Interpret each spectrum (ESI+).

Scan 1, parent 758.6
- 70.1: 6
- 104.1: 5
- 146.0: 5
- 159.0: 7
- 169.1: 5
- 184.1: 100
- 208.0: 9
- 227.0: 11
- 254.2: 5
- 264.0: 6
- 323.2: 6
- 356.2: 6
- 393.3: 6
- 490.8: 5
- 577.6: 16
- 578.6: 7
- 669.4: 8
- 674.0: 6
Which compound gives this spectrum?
Best ion formula, uncertain: C43H85NO7P+. Elutes at 583 s.

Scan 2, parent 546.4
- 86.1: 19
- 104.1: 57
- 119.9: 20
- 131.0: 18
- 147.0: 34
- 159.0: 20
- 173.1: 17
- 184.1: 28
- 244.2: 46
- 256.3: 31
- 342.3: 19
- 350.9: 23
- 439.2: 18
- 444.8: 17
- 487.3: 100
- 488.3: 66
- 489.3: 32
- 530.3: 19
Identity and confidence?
Best ion formula, uncertain: C26H54NNaO7P+. Elutes at 416 s.

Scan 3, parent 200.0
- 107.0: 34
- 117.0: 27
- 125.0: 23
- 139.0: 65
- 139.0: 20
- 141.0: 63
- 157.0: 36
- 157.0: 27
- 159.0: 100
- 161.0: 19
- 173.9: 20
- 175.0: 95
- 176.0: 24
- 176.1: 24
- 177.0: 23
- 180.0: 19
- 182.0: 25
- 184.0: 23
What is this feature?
Likely inorganic or metal-containing ion. Elutes at 318 s.

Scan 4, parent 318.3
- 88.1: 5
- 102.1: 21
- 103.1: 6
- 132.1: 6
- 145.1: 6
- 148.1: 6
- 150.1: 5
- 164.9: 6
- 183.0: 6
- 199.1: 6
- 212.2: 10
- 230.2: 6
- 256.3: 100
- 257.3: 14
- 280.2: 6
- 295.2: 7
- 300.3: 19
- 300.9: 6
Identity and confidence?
Best ion formula, uncertain: C18H40NO3+. Elutes at 271 s.

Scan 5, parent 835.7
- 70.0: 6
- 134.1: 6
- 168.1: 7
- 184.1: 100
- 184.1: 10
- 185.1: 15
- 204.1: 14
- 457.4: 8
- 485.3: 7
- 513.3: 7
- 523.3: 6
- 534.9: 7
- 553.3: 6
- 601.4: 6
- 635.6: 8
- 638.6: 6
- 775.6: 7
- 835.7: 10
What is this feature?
Tentatively the lipid PC 38:0 (C46H92NO8P, [M+NH4]+). Elutes at 454 s.

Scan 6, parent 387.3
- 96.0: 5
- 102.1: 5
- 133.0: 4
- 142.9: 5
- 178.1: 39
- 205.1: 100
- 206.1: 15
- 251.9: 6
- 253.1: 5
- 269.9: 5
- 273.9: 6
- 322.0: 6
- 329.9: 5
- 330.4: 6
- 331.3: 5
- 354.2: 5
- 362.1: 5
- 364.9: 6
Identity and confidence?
Composition C20H36N4NaO2+; not identified further. This scan alone may not settle the call. Elutes at 215 s.

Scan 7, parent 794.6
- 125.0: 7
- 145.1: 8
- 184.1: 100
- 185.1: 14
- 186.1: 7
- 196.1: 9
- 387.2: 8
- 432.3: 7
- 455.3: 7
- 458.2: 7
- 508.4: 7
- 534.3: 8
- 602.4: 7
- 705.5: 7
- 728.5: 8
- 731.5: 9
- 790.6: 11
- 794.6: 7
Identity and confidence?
Ion C46H85NO7P+, likely [M+H]+ of C46H84NO7P; structure open. Elutes at 436 s.

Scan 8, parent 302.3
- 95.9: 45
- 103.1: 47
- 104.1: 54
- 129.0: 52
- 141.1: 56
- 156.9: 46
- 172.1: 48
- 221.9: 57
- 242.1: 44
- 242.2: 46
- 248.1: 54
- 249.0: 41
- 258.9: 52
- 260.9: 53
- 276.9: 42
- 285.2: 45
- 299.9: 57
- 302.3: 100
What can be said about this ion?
Best ion formula, uncertain: C18H40NO2+. This scan alone may not settle the call. Elutes at 260 s.

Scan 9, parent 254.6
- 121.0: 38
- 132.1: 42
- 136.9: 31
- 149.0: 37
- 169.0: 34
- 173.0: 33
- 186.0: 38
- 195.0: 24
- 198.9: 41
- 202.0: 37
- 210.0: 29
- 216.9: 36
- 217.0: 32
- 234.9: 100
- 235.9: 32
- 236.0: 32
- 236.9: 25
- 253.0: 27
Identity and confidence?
Likely inorganic or metal-containing ion. Elutes at 388 s.

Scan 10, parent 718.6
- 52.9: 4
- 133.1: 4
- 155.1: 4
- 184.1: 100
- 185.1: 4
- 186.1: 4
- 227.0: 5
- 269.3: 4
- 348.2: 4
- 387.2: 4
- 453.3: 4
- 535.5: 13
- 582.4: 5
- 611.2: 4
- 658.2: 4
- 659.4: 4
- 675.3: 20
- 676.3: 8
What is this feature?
Best ion formula, uncertain: C40H81NO7P+. Elutes at 512 s.

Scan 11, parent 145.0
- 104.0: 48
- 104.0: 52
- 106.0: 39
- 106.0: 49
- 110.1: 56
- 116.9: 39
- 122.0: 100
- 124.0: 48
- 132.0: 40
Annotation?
Likely inorganic or metal-containing ion. Elutes at 417 s.

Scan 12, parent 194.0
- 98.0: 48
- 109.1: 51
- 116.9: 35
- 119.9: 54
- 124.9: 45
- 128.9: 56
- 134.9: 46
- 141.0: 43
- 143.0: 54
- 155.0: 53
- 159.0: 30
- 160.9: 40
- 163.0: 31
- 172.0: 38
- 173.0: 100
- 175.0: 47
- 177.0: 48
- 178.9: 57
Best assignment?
Likely inorganic or metal-containing ion. Elutes at 239 s.

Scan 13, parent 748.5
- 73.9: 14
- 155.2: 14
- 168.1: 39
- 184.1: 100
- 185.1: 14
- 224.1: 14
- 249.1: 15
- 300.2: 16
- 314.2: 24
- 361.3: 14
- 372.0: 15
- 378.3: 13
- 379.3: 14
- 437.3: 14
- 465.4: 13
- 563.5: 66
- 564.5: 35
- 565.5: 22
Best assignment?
Tentatively the lipid PS O-34:1 (C40H78NO9P, [M+H]+). Elutes at 436 s.

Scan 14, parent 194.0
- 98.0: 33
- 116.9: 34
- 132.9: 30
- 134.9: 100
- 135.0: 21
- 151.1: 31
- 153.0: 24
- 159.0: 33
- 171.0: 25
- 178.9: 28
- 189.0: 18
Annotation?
Likely inorganic or metal-containing ion. Elutes at 224 s.

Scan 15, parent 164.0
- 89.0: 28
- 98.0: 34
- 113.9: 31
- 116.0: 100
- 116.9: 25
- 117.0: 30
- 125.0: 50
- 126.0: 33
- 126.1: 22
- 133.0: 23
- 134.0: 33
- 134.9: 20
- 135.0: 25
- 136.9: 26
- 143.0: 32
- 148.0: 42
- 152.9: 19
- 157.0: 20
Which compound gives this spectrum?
Likely inorganic or metal-containing ion. Elutes at 247 s.

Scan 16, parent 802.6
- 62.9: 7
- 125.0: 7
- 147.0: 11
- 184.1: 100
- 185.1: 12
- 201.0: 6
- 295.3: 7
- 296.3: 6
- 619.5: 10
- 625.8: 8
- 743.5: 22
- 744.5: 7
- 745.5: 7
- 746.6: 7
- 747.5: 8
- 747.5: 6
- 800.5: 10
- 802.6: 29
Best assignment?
Best ion formula, uncertain: C45H82NNaO7P+. Another ion of the same compound would help confirm this. Elutes at 550 s.

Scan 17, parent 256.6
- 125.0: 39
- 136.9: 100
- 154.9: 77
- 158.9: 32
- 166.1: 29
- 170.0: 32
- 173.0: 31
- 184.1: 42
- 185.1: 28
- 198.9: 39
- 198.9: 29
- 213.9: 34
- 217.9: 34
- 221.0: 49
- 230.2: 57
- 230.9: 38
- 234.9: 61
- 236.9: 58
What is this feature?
Likely inorganic or metal-containing ion. Elutes at 378 s.

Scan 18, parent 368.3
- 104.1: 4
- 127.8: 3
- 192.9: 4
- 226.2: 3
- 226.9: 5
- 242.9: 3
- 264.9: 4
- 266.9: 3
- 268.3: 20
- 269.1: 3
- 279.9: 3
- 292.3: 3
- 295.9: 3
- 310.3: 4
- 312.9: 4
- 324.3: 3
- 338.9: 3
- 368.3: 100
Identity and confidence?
Best ion formula, uncertain: C22H42NO3+. Elutes at 342 s.

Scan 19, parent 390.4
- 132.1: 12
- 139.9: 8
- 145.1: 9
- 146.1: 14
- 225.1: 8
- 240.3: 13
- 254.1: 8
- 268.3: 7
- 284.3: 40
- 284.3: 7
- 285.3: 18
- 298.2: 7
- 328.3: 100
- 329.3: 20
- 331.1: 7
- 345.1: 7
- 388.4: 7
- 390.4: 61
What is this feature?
Tentatively CCCCCCCCCCCCCCN(CCOCCO)CCOCCO or a related isomer (C22H47NO4, [M+H]+). This scan alone may not settle the call. Elutes at 334 s.
Chance of each structure for C22H47NO4 [M+H]+: CCCCCCCCCCCCCCN(CCOCCO)CCOCCO: 0.51; not listed: 0.49

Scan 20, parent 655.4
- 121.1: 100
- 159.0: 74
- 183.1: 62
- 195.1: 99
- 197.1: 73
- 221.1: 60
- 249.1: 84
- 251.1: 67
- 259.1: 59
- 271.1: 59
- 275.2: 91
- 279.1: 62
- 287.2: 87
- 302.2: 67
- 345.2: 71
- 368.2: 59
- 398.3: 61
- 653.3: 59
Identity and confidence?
[M+H]+ of C35H58O11; best candidate, uncertain: Filipin III, CCCCCC(O)C1C(=O)OC(C)C(O)C=CC=CC=CC=CC=C(C)C(O)CC(O)CC(O)CC(O)CC(O)CC(O)CC1O. Elutes at 522 s.

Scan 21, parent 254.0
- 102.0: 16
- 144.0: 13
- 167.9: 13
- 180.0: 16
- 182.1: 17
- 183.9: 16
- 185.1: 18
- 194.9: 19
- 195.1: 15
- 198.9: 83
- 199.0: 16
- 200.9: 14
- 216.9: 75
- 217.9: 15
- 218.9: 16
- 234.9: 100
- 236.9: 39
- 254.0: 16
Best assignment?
Likely inorganic or metal-containing ion. Elutes at 208 s.

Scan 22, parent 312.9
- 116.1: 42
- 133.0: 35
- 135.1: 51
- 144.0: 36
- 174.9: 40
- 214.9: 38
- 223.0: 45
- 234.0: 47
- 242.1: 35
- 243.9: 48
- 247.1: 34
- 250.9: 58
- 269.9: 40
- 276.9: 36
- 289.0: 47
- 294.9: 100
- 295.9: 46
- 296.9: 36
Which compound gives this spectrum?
Likely inorganic or metal-containing ion. Elutes at 257 s.

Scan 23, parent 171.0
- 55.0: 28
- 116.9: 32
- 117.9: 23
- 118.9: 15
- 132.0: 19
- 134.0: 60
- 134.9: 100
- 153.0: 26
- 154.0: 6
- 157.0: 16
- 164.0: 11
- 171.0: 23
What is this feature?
Likely inorganic or metal-containing ion. Elutes at 253 s.

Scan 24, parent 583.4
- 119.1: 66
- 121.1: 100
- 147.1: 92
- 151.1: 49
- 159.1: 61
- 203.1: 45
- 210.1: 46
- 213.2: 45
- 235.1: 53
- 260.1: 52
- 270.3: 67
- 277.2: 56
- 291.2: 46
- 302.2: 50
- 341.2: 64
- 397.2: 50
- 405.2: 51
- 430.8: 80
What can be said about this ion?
Best ion formula, uncertain: C40H55O3+. Elutes at 443 s.

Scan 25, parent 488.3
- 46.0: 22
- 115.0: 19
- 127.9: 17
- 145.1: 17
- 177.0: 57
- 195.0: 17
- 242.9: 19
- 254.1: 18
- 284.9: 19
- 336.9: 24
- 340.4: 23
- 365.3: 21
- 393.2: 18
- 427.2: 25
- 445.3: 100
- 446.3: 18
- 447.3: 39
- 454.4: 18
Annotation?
Best ion formula, uncertain: C23H48NNaO6P+. Another ion of the same compound would help confirm this. Elutes at 412 s.

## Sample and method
Species named by the depositors: Bryozoan and Tunicates
MS platform: maXis
Preparation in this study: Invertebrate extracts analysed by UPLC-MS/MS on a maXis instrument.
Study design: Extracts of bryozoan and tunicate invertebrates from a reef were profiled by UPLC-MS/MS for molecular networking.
Run details: material: invertebrate extract (bryozoan or tunicate); method: UPLC-MS/MS, maXis
Study: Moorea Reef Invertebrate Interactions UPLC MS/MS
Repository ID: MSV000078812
